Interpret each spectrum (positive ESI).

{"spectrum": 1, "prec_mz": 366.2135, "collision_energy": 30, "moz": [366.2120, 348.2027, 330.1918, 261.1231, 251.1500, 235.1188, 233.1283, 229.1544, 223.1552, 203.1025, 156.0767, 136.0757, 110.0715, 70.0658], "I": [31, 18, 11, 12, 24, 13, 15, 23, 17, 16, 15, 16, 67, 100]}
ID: Ion C17H28N5O4+, likely [M+H]+ of C17H27N5O4; structure open. Confidence 0.95.
Fragment ions: 366.2120 C17H28N5O4+ (precursor); 348.2027 C17H26N5O3+ (H2O lost); 330.1918 C17H24N5O2+ (2 H2O lost); 261.1231 C14H17N2O3+; 251.1500 C12H19N4O2+; 235.1188 C11H15N4O2+; 233.1283 C13H17N2O2+; 229.1544 C11H21N2O3+; 223.1552 C11H19N4O+; 203.1025 C8H15N2O4+; 156.0767 C6H10N3O2+; 136.0757 C8H10NO+; 110.0715 C5H8N3+; 70.0658 C4H8N+
Chance of each structure for C17H27N5O4 [M+H]+: CC(C)CC(NC(=O)C1CCCN1C(=O)C(N)Cc1cnc[nH]1)C(=O)O: 28%; CCC(C)C(NC(=O)C1CCCN1C(=O)C(N)Cc1cnc[nH]1)C(=O)O: 17%; other: 55%

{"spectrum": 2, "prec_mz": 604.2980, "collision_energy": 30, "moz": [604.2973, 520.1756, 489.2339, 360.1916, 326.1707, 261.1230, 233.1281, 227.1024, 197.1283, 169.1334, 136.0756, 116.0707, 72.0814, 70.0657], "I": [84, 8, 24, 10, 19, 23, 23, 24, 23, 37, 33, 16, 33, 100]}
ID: [M+H]+ of C29H41N5O9; probably beta-casochemotide-1, CC(C)C(NC(=O)C1CCCN1C(=O)C(N)Cc1ccc(O)cc1)C(=O)NC(CCC(=O)O)C(=O)N1CCCC1C(=O)O or a near isomer. Class: Polypeptides. Confidence 0.76.
Fragment ions: 604.2973 C29H42N5O9+ (precursor); 489.2339 C24H33N4O7+; 360.1916 C19H26N3O4+; 326.1707 C15H24N3O5+; 261.1230 C14H17N2O3+; 233.1281 C13H17N2O2+; 227.1024 C10H15N2O4+; 197.1283 C10H17N2O2+; 169.1334 C9H17N2O+; 136.0756 C8H10NO+; 116.0707 C5H10NO2+; 72.0814 C4H10N+; 70.0657 C4H8N+
Chance of each structure for C29H41N5O9 [M+H]+: beta-casochemotide-1, CC(C)C(NC(=O)C1CCCN1C(=O)C(N)Cc1ccc(O)cc1)C(=O)NC(CCC(=O)O)C(=O)N1CCCC1C(=O)O: 76%; other: 24%

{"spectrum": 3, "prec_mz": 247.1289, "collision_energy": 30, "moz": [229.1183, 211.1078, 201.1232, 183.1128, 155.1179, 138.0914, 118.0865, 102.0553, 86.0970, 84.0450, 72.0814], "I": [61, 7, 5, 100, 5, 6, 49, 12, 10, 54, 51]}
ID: [M+H]+ of C10H18N2O5; a weak lead is H-glu-val-oh, CC(C)C(NC(=O)C(N)CCC(=O)O)C(=O)O or something close to it. Class: Carboxylic acids and derivatives. Confidence 0.66.
Fragment ions: 229.1183 C10H17N2O4+ (H2O lost); 211.1078 C10H15N2O3+ (2 H2O lost); 201.1232 C9H17N2O3+ (CH2O2 lost); 183.1128 C9H15N2O2+ (CH2O2 + H2O lost); 155.1179 C8H15N2O+ (C2H4O4 lost); 138.0914 C8H12NO+; 118.0865 C5H12NO2+; 102.0553 C4H8NO2+; 86.0970 C5H12N+; 84.0450 C4H6NO+; 72.0814 C4H10N+
Chance of each structure for C10H18N2O5 [M+H]+: H-glu-val-oh, CC(C)C(NC(=O)C(N)CCC(=O)O)C(=O)O: 66%; gamma-glutamylvaline, CC(C)C(NC(=O)CCC(N)C(=O)O)C(=O)O: 4%; other: 30%

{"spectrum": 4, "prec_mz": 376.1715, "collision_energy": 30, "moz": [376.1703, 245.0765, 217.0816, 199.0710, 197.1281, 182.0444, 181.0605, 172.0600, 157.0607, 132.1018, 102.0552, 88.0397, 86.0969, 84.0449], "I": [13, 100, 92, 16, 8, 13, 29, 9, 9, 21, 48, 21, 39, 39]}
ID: [M+H]+ of C15H25N3O8; a weak lead is Asp-Glu-Leu, CC(C)CC(NC(=O)C(CCC(=O)O)NC(=O)C(N)CC(=O)O)C(=O)O or something close to it. Confidence 0.51.
Fragment ions: 376.1703 C15H26N3O8+ (precursor); 245.0765 C9H13N2O6+; 217.0816 C8H13N2O5+; 199.0710 C8H11N2O4+; 197.1281 C10H17N2O2+; 182.0444 C8H8NO4+; 181.0605 C8H9N2O3+; 172.0600 C7H10NO4+; 157.0607 C6H9N2O3+; 132.1018 C6H14NO2+; 102.0552 C4H8NO2+; 88.0397 C3H6NO2+; 86.0969 C5H12N+; 84.0449 C4H6NO+
Chance of each structure for C15H25N3O8 [M+H]+: Asp-Glu-Ile, CCC(C)C(NC(=O)C(CCC(=O)O)NC(=O)C(N)CC(=O)O)C(=O)O: 9%; Asp-Glu-Leu, CC(C)CC(NC(=O)C(CCC(=O)O)NC(=O)C(N)CC(=O)O)C(=O)O: 8%; other: 83%

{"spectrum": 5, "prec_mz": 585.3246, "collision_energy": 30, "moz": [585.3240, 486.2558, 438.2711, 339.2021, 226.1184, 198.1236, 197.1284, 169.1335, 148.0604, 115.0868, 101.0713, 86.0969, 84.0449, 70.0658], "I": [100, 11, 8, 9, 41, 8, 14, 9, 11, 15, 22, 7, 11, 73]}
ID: [M+H]+ of C26H44N6O9; a weak lead is CC(C)CC(NC(=O)C(CCC(N)=O)NC(=O)C1CCCN1C(=O)C(N)C(C)C)C(=O)NC(CCC(=O)O)C(=O)O or something close to it. Class: Polypeptides. Confidence 0.52.
Fragment ions: 585.3240 C26H45N6O9+ (precursor); 486.2558 C21H36N5O8+ (C5H9NO lost); 226.1184 C10H16N3O3+; 198.1236 C9H16N3O2+; 197.1284 C10H17N2O2+; 169.1335 C9H17N2O+; 148.0604 C5H10NO4+; 115.0868 C5H11N2O+; 101.0713 C4H9N2O+; 86.0969 C5H12N+; 84.0449 C4H6NO+; 70.0658 C4H8N+
Chance of each structure for C26H44N6O9 [M+H]+: CC(C)CC(NC(=O)C(CCC(N)=O)NC(=O)C1CCCN1C(=O)C(N)C(C)C)C(=O)NC(CCC(=O)O)C(=O)O: 36%; other: 64%

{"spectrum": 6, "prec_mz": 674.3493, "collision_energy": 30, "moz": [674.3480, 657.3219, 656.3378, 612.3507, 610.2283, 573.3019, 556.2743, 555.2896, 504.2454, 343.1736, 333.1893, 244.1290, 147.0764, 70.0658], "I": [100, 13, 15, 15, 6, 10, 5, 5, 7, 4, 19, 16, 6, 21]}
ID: Ion C30H49N7NaO9+, likely [M+Na]+ of C30H49N7O9; structure open. Another ion of the same compound would help confirm this. Confidence 0.87.
Fragment ions: 674.3480 C30H49N7NaO9+ (precursor); 657.3219 C30H46N6NaO9+ (NH3 lost); 656.3378 C30H47N7NaO8+ (H2O lost); 573.3019 C26H42N6NaO7+; 555.2896 C26H40N6NaO6+; 504.2454 C24H34N5O7+; 147.0764 C5H11N2O3+; 70.0658 C4H8N+

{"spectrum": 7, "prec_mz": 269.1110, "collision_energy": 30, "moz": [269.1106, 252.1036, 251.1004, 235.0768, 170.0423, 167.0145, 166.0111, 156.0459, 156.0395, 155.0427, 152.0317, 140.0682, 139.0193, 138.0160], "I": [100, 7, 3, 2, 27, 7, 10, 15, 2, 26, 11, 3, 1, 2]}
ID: Ion C10H18N2NaO5+, likely [M+Na]+ of C10H18N2O5; structure open. Class: Carboxylic acids and derivatives. Confidence 0.81.
Fragment ions: 269.1106 C10H18N2NaO5+ (precursor); 251.1004 C10H16N2NaO4+ (H2O lost); 170.0423 C5H9NNaO4+ (C5H9NO lost); 166.0111 C5H5NNaO4+; 155.0427 C4H8N2NaO3+; 152.0317 C5H7NNaO3+; 140.0682 C5H11NNaO2+; 138.0160 C4H5NNaO3+
Chance of each structure for C10H18N2O5 [M+Na]+: gamma-glutamylvaline, CC(C)C(NC(=O)CCC(N)C(=O)O)C(=O)O: 11%; other: 89%

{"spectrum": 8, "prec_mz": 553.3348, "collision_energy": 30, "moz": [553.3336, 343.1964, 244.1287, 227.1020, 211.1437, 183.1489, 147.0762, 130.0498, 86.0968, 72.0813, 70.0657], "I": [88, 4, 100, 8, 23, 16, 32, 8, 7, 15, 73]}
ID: [M+H]+ of C26H44N6O7; a weak lead is CC(C)CC(N)C(=O)N1CCCC1C(=O)NC(C(=O)N1CCCC1C(=O)NC(CCC(N)=O)C(=O)O)C(C)C or something close to it. Confidence 0.55.
Fragment ions: 553.3336 C26H45N6O7+ (precursor); 244.1287 C10H18N3O4+; 227.1020 C10H15N2O4+; 211.1437 C11H19N2O2+; 183.1489 C10H19N2O+; 147.0762 C5H11N2O3+; 130.0498 C5H8NO3+; 86.0968 C5H12N+; 72.0813 C4H10N+; 70.0657 C4H8N+
Chance of each structure for C26H44N6O7 [M+H]+: CC(C)CC(N)C(=O)N1CCCC1C(=O)NC(C(=O)N1CCCC1C(=O)NC(CCC(N)=O)C(=O)O)C(C)C: 55%; other: 45%

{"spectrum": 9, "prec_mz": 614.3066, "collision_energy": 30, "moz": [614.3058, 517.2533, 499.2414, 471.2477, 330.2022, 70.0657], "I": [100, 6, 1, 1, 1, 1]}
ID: Ion C28H45KN7O6+, likely [M+K]+ of C28H45N7O6; structure open. Class: Polypeptides. Another ion of the same compound would help confirm this. Confidence 0.90.
Fragment ions: 614.3058 C28H45KN7O6+ (precursor); 517.2533 C23H38KN6O5+ (C5H7NO lost); 471.2477 C22H36KN6O3+; 70.0657 C4H8N+

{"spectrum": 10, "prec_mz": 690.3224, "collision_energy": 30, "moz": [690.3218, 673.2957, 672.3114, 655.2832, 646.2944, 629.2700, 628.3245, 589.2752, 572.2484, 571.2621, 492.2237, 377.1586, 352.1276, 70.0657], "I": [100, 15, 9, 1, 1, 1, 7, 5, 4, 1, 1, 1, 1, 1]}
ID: Ion C30H49KN7O9+, likely [M+K]+ of C30H49N7O9; structure open. Another ion of the same compound would help confirm this. Confidence 0.82.
Fragment ions: 690.3218 C30H49KN7O9+ (precursor); 673.2957 C30H46KN6O9+ (NH3 lost); 672.3114 C30H47KN7O8+ (H2O lost); 629.2700 C28H42KN6O8+ (C2H7NO lost); 589.2752 C26H42KN6O7+; 572.2484 C26H39KN5O7+; 70.0657 C4H8N+

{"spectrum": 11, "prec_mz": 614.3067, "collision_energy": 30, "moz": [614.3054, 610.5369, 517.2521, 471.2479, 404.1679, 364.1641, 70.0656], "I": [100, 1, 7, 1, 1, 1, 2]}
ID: Composition C28H45KN7O6+; not identified further. Another ion of the same compound would help confirm this.

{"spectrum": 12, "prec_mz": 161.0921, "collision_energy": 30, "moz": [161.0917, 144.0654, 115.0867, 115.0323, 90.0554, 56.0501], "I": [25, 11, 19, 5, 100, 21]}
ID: [M+H]+ of C6H12N2O3; probably alanyl-L-alanine, CC(N)C(=O)NC(C)C(=O)O or a near isomer. Class: Carboxylic acids and derivatives. Confidence 0.72.
Fragment ions: 161.0917 C6H13N2O3+ (precursor); 144.0654 C6H10NO3+ (NH3 lost); 115.0867 C5H11N2O+ (CH2O2 lost); 90.0554 C3H8NO2+ (C3H5NO lost); 56.0501 C3H6N+
Chance of each structure for C6H12N2O3 [M+H]+: alanyl-L-alanine, CC(N)C(=O)NC(C)C(=O)O: 72%; other: 28%

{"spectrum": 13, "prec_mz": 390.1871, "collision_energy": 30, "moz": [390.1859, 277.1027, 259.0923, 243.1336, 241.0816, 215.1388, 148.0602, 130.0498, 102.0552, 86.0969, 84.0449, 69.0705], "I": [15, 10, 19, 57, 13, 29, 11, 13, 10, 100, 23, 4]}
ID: [M+H]+ of C16H27N3O8; a weak lead is Leu-Glu-Glu, CC(C)CC(N)C(=O)NC(CCC(=O)O)C(=O)NC(CCC(=O)O)C(=O)O or something close to it. Class: Polypeptides. Confidence 0.52.
Fragment ions: 390.1859 C16H28N3O8+ (precursor); 277.1027 C10H17N2O7+; 259.0923 C10H15N2O6+; 243.1336 C11H19N2O4+; 241.0816 C10H13N2O5+; 215.1388 C10H19N2O3+; 148.0602 C5H10NO4+; 130.0498 C5H8NO3+; 102.0552 C4H8NO2+; 86.0969 C5H12N+; 84.0449 C4H6NO+; 69.0705 C5H9+
Chance of each structure for C16H27N3O8 [M+H]+: Leu-Glu-Glu, CC(C)CC(N)C(=O)NC(CCC(=O)O)C(=O)NC(CCC(=O)O)C(=O)O: 40%; Ile-Glu-Glu, CCC(C)C(N)C(=O)NC(CCC(=O)O)C(=O)NC(CCC(=O)O)C(=O)O: 6%; other: 54%

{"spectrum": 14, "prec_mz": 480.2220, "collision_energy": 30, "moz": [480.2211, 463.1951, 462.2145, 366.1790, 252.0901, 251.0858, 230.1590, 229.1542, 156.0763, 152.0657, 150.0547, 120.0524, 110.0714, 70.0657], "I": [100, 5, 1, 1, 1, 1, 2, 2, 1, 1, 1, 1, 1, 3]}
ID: Neutral losses: NH3 to 463.1951. Small ions: 150.0547 C8H8NO2+, 110.0714 C5H8N3+.

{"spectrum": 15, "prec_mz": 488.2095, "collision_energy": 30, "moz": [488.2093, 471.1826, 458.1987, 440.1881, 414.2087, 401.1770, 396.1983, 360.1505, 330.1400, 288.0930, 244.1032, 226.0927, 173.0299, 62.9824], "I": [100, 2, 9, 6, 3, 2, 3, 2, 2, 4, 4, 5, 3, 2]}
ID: Neutral losses: NH3 to 471.1826, CH2O to 458.1987, C2H2O3 to 414.2087.
